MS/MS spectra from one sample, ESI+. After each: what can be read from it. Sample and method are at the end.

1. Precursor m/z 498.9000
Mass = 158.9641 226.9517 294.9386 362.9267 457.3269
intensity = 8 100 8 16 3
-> Likely inorganic or metal-containing ion. Confidence 0.80. Elutes at 446 s.

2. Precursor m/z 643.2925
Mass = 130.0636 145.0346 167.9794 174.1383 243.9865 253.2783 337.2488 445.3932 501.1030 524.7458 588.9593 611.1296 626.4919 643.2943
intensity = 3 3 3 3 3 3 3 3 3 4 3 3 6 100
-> The ion is C33H50NaO7P2+. Another ion of the same compound would help confirm this. Elutes at 353 s.

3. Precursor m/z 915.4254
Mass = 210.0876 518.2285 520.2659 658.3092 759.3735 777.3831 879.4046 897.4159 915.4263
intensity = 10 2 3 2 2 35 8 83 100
ann = [C9H12N3O3+] - - - - - [C46H55N8O10+ loss of 2 H2O] [C46H57N8O11+ loss of H2O] [C46H59N8O12+ precursor]
-> Ion C46H59N8O12+, likely [M+H]+ of C46H58N8O12; structure open. Confidence 0.75. Elutes at 241 s.
Structure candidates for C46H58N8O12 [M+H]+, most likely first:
- CC(C=Cc1ccccc1)=CC=CC(C)C(O)C(O)C1NC(=O)CC(O)CNC(=O)CNC(=O)C(Cc2c[nH]c3ccccc23)NC(=O)CN(C)C(=O)CC2(O)NC(=O)CC2NC(=O)C1O (15%)
- something else (85%)

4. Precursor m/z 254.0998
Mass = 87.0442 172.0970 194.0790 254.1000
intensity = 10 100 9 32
ann = [C4H7O2+ loss of C6H10NNaO3] [C8H14NO3+ loss of C2H3NaO2] [C8H13NNaO3+ loss of C2H4O2] [C10H17NNaO5+ precursor]
-> Best ion formula, uncertain: C10H17NNaO5+. Likely class: Carboxylic acids and derivatives. Confidence 0.55. Elutes at 361 s.
Structure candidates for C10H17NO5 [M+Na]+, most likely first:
- 2-[acetyl(2-acetyloxyethyl)amino]ethyl acetate, CC(=O)OCCN(CCOC(C)=O)C(C)=O (41%)
- something else (59%)

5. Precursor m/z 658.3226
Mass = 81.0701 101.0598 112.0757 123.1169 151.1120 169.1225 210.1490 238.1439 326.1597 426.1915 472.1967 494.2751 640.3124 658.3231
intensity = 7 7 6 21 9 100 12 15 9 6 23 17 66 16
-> Losses from the precursor: H2O to 640.3124. Candidate ion formulas, none certain: C35H48NO11+ (score 0.79, explains 100%). Assuming C35H48NO11+: peaks explained: 640.3124 C35H46NO10+, 494.2751 C26H40NO8+, 472.1967 C25H30NO8+, 426.1915 C24H28NO6+, 326.1597 C16H24NO6+, 238.1439 C13H20NO3+, 210.1490 C12H20NO2+, 169.1225 C10H17O2+, 151.1120 C10H15O+, 123.1169 C9H15+, 112.0757 C6H10NO+, 101.0598 C5H9O2+, 81.0701 C6H9+. Elutes at 305 s.

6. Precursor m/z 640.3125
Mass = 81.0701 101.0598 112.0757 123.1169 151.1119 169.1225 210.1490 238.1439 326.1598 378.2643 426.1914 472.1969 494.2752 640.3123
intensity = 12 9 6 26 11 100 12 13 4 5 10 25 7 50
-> By mass alone: 169.1225 C10H17O2+, 151.1119 C10H15O+, 123.1169 C9H15+, 112.0757 C6H10NO+, 101.0598 C5H9O2+, 81.0701 C6H9+. Candidate ion formulas, none certain: C35H46NO10+ (score 0.50, explains 98%). Elutes at 304 s.

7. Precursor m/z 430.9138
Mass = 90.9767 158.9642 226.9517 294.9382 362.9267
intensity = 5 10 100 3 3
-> Likely inorganic or metal-containing ion. Confidence 0.80. Elutes at 458 s.

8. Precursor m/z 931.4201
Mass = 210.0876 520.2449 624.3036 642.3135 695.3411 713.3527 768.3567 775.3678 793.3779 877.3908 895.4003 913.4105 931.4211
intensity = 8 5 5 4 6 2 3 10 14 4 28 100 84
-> Losses from the precursor: H2O to 913.4105, 2 H2O to 895.4003. Elutes at 227 s.

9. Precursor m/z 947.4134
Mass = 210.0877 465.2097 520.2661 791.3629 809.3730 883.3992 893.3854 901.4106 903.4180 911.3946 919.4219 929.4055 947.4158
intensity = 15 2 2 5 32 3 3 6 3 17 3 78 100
ann = [C9H12N3O3+] - - - - - - [C45H57N8O12+ loss of CH2O2] - [C46H55N8O12+ loss of 2 H2O] [C45H59N8O13+ loss of CO] [C46H57N8O13+ loss of H2O] [C46H59N8O14+ precursor]
-> Ion C46H59N8O14+, likely [M+H]+ of C46H58N8O14; structure open. Confidence 0.73. Elutes at 231 s.

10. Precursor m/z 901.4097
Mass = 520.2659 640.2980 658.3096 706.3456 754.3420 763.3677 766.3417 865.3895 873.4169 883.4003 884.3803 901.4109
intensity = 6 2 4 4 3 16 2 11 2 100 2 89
ann = - - - - - - - [C45H53N8O10+ loss of 2 H2O] - [C45H55N8O11+ loss of H2O] - [C45H57N8O12+ precursor]
-> Tentatively CC(C=CC=CC=Cc1ccccc1)C(O)C(O)C1NC(=O)CC(O)CNC(=O)CNC(=O)C(Cc2c[nH]c3ccccc23)NC(=O)CN(C)C(=O)CC2(O)NC(=O)CC2NC(=O)C1O or a related isomer (C45H56N8O12, [M+H]+). Confidence 0.51. Elutes at 243 s.
Structure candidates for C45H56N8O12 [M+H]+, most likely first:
- CC(C=CC=CC=Cc1ccccc1)C(O)C(O)C1NC(=O)CC(O)CNC(=O)CNC(=O)C(Cc2c[nH]c3ccccc23)NC(=O)CN(C)C(=O)CC2(O)NC(=O)CC2NC(=O)C1O (40%)
- something else (60%)

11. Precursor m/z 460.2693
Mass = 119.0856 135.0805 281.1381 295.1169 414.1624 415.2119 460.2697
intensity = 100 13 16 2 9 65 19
ann = [C9H11+] [C9H11O+] [C15H21O5+ loss of C11H17NO] - - [C24H31O6+ loss of C2H7N] [C26H38NO6+ precursor]
-> Best ion formula, uncertain: C26H38NO6+. Confidence 0.59. Elutes at 290 s.

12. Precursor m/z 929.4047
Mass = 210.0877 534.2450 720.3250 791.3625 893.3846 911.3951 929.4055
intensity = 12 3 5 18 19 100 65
ann = [C9H12N3O3+] - - - [C46H53N8O11+ loss of 2 H2O] [C46H55N8O12+ loss of H2O] [C46H57N8O13+ precursor]
-> Ion C46H57N8O13+, likely [M+H]+ of C46H56N8O13; structure open. A better scan would help confirm this. Confidence 0.76. Elutes at 219 s.

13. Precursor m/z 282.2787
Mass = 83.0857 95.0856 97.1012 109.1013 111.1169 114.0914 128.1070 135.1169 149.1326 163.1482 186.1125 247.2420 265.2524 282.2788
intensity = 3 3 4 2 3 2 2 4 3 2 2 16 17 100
ann = [C6H11+ loss of C12H25NO] [C7H11+ loss of C11H25NO] [C7H13+ loss of C11H23NO] [C8H13+ loss of C10H23NO] [C8H15+ loss of C10H21NO] [C6H12NO+ loss of C12H24] [C7H14NO+ loss of C11H22] [C10H15+ loss of C8H21NO] [C11H17+ loss of C7H19NO] - - [C18H31+ loss of H2O + NH3] [C18H33O+ loss of NH3] [C18H36NO+ precursor]
-> Tentatively the lipid FA 18:1 amide (C18H35NO, [M+H]+). Confidence 0.51. Elutes at 340 s.

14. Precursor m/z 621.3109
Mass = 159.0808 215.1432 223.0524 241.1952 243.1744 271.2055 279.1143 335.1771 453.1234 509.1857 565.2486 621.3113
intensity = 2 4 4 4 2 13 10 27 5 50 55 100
ann = - [C15H19O+] [C11H12O3P+] [C18H25+] - [C19H27O+] [C15H20O3P+] [C19H28O3P+] [C21H27O7P2+ loss of C12H24] [C25H35O7P2+ loss of C8H16] [C29H43O7P2+ loss of C4H8] [C33H51O7P2+ precursor]
-> Ion C33H51O7P2+, likely [M+H]+ of C33H50O7P2; structure open. A better scan would help confirm this. Confidence 0.89. Elutes at 352 s.
Structure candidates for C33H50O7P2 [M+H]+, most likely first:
- CC(C)(C)c1ccc(OP2OCC3(CO2)COP(=O)(Oc2ccc(C(C)(C)C)cc2C(C)(C)C)OC3)c(C(C)(C)C)c1 (29%)
- CC(C)(C)c1ccc(OP2(=O)OCC3(CO2)COP(=O)(c2ccc(C(C)(C)C)cc2C(C)(C)C)OC3)c(C(C)(C)C)c1 (in silico) (3%)
- something else (68%)

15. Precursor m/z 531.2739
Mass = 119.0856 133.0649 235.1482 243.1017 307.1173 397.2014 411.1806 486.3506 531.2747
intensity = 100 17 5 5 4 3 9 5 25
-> Candidate ion formulas, none certain: C33H39O6+ (score 0.61, explains 80%). Assuming C33H39O6+: assigned ions: 411.1806 C24H27O6+, 307.1173 C16H19O6+, 243.1017 C15H15O3+, 235.1482 C18H19+, 133.0649 C9H9O+, 119.0856 C9H11+. Elutes at 338 s.

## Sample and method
Sample origin: Methylobacter tundripaludum
MS platform: Q-Exactive
Preparation in this study: Q-Exactive LC-MS/MS with collision energy 15 or stepped; HPLC fractions of extract re-analysed.
Method: collision energy 15
Data set: Methylobacter Natural Product Discovery
Repository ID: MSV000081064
